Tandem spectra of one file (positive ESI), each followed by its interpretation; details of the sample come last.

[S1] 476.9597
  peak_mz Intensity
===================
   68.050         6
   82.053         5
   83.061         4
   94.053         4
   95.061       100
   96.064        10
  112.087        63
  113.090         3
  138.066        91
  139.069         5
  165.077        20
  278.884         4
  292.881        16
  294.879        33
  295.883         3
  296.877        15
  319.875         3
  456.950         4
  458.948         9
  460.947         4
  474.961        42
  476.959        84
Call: Small ions: 138.066 C6H8N3O+, 112.087 C5H10N3+, 95.061 C5H7N2+, 68.050 C4H6N+. tR 318 s.

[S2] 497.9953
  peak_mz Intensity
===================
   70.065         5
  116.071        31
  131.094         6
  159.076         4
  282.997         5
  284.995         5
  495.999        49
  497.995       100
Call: Small ions: 159.076 C6H11N2O3+, 116.071 C5H10NO2+, 70.065 C4H8N+. tR 320 s.

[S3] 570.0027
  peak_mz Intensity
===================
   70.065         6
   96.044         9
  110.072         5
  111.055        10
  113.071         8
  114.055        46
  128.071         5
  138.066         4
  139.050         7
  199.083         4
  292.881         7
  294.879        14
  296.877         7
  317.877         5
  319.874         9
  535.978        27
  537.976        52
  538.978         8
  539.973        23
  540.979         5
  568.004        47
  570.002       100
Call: Neutral losses: CH4O to 537.976. Small ions: 139.050 C6H7N2O2+, 138.066 C6H8N3O+, 128.071 C6H10NO2+, 114.055 C5H8NO2+, 113.071 C5H9N2O+, 111.055 C5H7N2O+, 96.044 C5H6NO+, 70.065 C4H8N+. tR 325 s.

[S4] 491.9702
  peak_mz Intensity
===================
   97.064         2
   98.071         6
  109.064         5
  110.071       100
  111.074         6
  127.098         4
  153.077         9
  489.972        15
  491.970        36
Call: Small ions: 110.071 C5H8N3+, 98.071 C4H8N3+. Possible markers: 110.071 (histidine immonium). tR 327 s.

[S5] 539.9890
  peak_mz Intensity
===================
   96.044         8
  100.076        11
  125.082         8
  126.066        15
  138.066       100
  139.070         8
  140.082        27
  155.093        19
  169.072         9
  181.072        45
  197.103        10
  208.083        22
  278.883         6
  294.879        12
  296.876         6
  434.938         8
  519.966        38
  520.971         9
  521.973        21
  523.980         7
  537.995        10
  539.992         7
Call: Small ions: 169.072 C6H9N4O2+, 138.066 C6H8N3O+, 126.066 C5H8N3O+, 100.076 C5H10NO+, 96.044 C5H6NO+. tR 328 s.

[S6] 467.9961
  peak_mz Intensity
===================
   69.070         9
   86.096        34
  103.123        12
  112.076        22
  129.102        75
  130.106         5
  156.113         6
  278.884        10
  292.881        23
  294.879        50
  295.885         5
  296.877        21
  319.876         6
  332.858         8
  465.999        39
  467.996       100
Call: Small ions: 156.113 C7H14N3O+, 129.102 C6H13N2O+, 112.076 C6H10NO+, 103.123 C5H15N2+, 86.096 C5H12N+, 69.070 C5H9+. Possible markers: 86.096 (leucine or isoleucine immonium). tR 330 s.

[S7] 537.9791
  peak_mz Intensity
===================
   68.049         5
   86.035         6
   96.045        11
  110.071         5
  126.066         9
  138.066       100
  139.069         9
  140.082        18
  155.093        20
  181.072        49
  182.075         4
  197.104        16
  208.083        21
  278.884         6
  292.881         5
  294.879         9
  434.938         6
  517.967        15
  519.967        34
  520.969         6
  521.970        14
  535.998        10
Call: Neutral losses: H2O to 519.967. Small ions: 96.045 C5H6NO+. tR 331 s.

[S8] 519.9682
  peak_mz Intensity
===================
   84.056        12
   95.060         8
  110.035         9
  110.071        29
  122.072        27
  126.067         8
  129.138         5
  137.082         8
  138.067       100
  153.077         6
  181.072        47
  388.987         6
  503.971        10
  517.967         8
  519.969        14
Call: Small ions: 153.077 C6H9N4O+, 129.138 C7H17N2+, 95.060 C5H7N2+, 84.056 C3H6N3+. tR 331 s.

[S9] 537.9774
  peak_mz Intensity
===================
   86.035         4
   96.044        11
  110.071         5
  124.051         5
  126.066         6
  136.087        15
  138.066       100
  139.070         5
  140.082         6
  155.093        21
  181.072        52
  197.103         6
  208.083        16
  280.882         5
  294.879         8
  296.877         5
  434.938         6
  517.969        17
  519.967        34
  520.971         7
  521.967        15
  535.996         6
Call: Neutral losses: H2O to 519.967, HF to 517.969. Small ions: 140.082 C6H10N3O+, 110.071 C5H8N3+, 96.044 C5H6NO+. tR 332 s.

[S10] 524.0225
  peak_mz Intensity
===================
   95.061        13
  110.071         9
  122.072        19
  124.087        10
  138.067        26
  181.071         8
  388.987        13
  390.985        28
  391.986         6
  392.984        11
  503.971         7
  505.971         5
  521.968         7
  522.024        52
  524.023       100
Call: Small ions: 110.071 C5H8N3+, 95.061 C5H7N2+. Possible markers: 110.071 (histidine immonium). tR 332 s.

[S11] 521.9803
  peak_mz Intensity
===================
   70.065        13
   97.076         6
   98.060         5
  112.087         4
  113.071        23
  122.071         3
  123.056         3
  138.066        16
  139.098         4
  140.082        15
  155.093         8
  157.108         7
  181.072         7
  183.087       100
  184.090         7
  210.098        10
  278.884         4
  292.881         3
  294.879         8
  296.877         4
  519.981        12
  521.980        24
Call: Small ions: 140.082 C6H10N3O+, 113.071 C5H9N2O+, 98.060 C5H8NO+, 97.076 C5H9N2+, 70.065 C4H8N+. tR 335 s.

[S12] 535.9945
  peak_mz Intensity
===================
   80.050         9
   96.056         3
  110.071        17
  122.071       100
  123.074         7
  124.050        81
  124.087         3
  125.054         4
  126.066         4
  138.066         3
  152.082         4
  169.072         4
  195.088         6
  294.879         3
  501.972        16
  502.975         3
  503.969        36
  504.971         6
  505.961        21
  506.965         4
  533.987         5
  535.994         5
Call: Neutral losses: CH4O to 503.969. Small ions: 124.050 C5H6N3O+, 122.071 C6H8N3+, 110.071 C5H8N3+, 80.050 C5H6N+. Possible markers: 110.071 (histidine immonium). tR 337 s.

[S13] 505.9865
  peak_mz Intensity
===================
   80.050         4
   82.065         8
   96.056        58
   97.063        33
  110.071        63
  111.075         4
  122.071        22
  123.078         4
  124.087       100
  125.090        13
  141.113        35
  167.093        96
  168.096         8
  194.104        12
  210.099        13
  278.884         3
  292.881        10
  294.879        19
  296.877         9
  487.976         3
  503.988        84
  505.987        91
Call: Small ions: 110.071 C5H8N3+, 82.065 C5H8N+. Possible markers: 110.071 (histidine immonium). tR 339 s.

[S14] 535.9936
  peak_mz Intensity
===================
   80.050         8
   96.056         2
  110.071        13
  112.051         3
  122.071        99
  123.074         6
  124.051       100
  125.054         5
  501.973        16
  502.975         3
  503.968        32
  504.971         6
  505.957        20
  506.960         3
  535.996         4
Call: Small ions: 110.071 C5H8N3+, 80.050 C5H6N+. tR 341 s.

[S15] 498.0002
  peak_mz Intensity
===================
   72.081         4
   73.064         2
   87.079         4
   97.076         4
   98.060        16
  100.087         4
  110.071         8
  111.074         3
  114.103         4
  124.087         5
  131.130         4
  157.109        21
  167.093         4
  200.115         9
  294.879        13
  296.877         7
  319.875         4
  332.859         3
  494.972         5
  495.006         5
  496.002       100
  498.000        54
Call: Small ions: 124.087 C6H10N3+, 98.060 C5H8NO+. tR 341 s.

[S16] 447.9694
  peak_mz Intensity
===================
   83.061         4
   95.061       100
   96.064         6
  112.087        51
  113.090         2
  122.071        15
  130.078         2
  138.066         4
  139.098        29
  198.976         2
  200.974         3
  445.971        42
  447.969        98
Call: Small ions: 139.098 C6H11N4+, 95.061 C5H7N2+. tR 341 s.

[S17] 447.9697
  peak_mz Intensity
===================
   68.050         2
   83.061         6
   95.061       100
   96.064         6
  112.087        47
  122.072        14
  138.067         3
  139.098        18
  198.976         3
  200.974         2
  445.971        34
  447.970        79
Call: Small ions: 95.061 C5H7N2+, 83.061 C4H7N2+. tR 342 s.

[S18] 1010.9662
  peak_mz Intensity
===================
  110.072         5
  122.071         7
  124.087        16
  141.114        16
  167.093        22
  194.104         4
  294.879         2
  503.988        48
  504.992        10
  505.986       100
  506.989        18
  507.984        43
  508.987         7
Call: The ion at 505.986 would be the monomer if this is a proton-bound dimer. Small ions: 124.087 C6H10N3+, 122.071 C6H8N3+. tR 344 s.

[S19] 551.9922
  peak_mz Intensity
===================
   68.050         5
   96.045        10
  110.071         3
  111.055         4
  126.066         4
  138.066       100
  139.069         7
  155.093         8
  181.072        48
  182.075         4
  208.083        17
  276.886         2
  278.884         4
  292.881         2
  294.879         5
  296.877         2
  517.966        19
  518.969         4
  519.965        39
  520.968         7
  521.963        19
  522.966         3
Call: Neutral losses: CH4O to 519.965. Small ions: 155.093 C6H11N4O+, 138.066 C6H8N3O+, 96.045 C5H6NO+. tR 349 s.

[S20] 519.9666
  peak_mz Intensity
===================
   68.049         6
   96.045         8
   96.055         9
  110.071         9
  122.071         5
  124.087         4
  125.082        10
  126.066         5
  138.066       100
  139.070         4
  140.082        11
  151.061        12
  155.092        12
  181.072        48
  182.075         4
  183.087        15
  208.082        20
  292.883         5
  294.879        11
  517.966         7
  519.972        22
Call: Small ions: 155.092 C6H11N4O+, 151.061 C6H7N4O+, 140.082 C6H10N3O+, 138.066 C6H8N3O+, 122.071 C6H8N3+, 110.071 C5H8N3+, 96.055 C4H6N3+, 68.049 C4H6N+. tR 349 s.

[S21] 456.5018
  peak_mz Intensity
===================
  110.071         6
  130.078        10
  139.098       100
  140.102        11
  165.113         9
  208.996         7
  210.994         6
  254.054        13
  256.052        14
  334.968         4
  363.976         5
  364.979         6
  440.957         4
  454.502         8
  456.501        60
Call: Small ions: 165.113 C8H13N4+, 139.098 C6H11N4+. tR 349 s.

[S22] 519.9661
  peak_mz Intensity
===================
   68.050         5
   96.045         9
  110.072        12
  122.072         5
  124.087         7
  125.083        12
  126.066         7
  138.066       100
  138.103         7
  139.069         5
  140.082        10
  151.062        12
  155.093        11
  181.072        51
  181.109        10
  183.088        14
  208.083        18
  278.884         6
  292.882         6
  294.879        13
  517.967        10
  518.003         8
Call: Small ions: 155.093 C6H11N4O+, 138.066 C6H8N3O+, 124.087 C6H10N3+, 96.045 C5H6NO+. tR 351 s.

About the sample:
Organism: Iotrochota (sponge)
Sample: method: C18 reversed phase, positive ESI, Bruker ImpactII Qq-TOF; extract: dichloromethane-methanol (1:1); setting: Solomon Islands; material: frozen sponge tissue
Project: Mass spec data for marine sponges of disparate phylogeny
Tags: Marine sponge, Natural products
Repository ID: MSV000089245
